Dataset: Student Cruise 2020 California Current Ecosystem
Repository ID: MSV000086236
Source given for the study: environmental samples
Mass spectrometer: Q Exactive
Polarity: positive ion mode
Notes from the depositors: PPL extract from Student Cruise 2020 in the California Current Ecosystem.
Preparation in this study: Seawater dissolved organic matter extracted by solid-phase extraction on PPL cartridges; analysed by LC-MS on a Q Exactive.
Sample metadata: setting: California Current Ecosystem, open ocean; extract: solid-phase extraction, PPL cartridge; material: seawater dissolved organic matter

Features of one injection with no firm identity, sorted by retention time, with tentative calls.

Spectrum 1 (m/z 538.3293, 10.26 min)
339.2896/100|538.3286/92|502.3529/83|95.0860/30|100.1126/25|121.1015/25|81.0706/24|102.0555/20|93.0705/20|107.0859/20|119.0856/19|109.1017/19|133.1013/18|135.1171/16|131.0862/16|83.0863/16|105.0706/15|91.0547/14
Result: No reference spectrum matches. No confident formula. Low-mass fragments fit 135.1171 C10H15+, 133.1013 C10H13+, 131.0862 C10H11+, 121.1015 C9H13+, 119.0856 C9H11+, 109.1017 C8H13+, 107.0859 C8H11+, 105.0706 C8H9+, 102.0555 C4H8NO2+, 100.1126 C6H14N+, 95.0860 C7H11+, 93.0705 C7H9+, 91.0547 C7H7+, 83.0863 C6H11+, 81.0706 C6H9+.

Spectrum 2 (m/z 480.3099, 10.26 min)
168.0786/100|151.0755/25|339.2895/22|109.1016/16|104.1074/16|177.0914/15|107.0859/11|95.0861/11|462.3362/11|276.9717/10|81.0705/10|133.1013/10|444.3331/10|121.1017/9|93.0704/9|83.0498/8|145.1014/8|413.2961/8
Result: Best ion formula, uncertain: C23H47NO7P+. Confidence 0.53.
Assigned peaks: 81.0705: C6H9+; 83.0498: C5H7O+; 93.0704: C7H9+; 95.0861: C7H11+; 104.1074: C5H14NO+; 107.0859: C8H11+; 109.1016: C8H13+; 121.1017: C9H13+; 133.1013: C10H13+; 145.1014: C11H13+; 151.0755: C9H11O2+; 168.0786: C5H15NO3P+; 177.0914: C11H13O2+

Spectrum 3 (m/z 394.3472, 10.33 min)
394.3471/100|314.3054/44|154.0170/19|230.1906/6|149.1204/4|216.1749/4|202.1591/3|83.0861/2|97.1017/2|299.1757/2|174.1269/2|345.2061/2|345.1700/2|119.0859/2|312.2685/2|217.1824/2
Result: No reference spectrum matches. No confident formula. Low-mass fragments fit 97.1017 C7H13+, 83.0861 C6H11+.

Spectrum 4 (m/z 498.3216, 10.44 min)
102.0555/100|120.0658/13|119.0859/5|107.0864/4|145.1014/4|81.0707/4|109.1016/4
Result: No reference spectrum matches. Tentative formulas, best first: C30H44NO5+, score 0.83. Assuming C30H44NO5+: main product ions: 145.1014 C11H13+, 120.0658 C4H10NO3+, 119.0859 C9H11+, 109.1016 C8H13+, 107.0864 C8H11+, 102.0555 C4H8NO2+, 81.0707 C6H9+.

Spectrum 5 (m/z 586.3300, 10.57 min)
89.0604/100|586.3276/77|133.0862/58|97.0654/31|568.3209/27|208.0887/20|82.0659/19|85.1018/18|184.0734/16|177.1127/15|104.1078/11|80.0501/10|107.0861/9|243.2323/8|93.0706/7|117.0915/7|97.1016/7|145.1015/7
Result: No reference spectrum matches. No confident formula. Losses from the precursor: H2O to 568.3209. Low-mass fragments fit 145.1015 C11H13+, 133.0862 C6H13O3+, 117.0915 C6H13O2+, 107.0861 C8H11+, 104.1078 C5H14NO+, 97.1016 C7H13+, 97.0654 C6H9O+, 93.0706 C7H9+, 89.0604 C4H9O2+, 85.1018 C6H13+, 82.0659 C5H8N+, 80.0501 C5H6N+. Possible markers: 133.0862 (polyethylene glycol unit), 89.0604 (polyethylene glycol unit).

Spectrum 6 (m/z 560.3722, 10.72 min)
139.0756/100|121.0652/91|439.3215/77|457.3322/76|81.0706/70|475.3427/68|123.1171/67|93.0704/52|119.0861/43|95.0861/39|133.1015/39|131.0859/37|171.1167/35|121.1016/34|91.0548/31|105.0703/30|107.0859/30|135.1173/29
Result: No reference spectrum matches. Tentative formulas, best first: C29H55NO7P+, score 0.29. Low-mass fragments fit 135.1173 C10H15+, 133.1015 C10H13+, 131.0859 C10H11+, 123.1171 C9H15+, 121.1016 C9H13+, 121.0652 C8H9O+, 119.0861 C9H11+, 107.0859 C8H11+, 105.0703 C8H9+, 95.0861 C7H11+, 93.0704 C7H9+, 91.0548 C7H7+, 81.0706 C6H9+. Possible markers: 91.0548 (benzyl or tropylium).

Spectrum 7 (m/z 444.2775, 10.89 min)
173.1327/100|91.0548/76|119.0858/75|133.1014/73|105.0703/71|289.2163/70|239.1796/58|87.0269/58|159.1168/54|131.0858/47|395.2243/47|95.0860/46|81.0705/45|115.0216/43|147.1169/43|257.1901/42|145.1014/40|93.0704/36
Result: Best ion formula, uncertain: C23H42NO5S+. Confidence 0.75.
Assigned peaks: 81.0705: C6H9+; 87.0269: C4H7S+; 91.0548: C7H7+; 93.0704: C7H9+; 95.0860: C7H11+; 105.0703: C8H9+; 115.0216: C5H7OS+; 119.0858: C9H11+; 131.0858: C10H11+; 133.1014: C10H13+; 145.1014: C11H13+; 147.1169: C11H15+; 159.1168: C12H15+; 173.1327: C13H17+; 239.1796: C18H23+

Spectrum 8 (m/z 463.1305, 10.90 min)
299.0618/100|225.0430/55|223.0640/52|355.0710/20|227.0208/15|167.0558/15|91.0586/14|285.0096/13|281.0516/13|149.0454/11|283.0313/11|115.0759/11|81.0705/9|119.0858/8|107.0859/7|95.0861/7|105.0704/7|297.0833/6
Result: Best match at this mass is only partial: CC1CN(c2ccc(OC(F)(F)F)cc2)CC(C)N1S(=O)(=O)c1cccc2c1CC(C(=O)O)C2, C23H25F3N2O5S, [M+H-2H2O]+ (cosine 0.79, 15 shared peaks). No confident formula. Low-mass fragments fit 149.0454 C5H9O5+, 119.0858 C9H11+, 115.0759 C6H11O2+, 107.0859 C8H11+, 105.0704 C8H9+, 95.0861 C7H11+, 81.0705 C6H9+.

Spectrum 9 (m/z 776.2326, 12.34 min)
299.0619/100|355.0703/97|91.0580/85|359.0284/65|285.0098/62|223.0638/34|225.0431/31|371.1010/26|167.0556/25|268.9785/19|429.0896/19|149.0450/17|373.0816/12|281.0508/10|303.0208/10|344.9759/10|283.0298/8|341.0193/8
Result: Reads as siloxane background ion. Confidence 0.95.
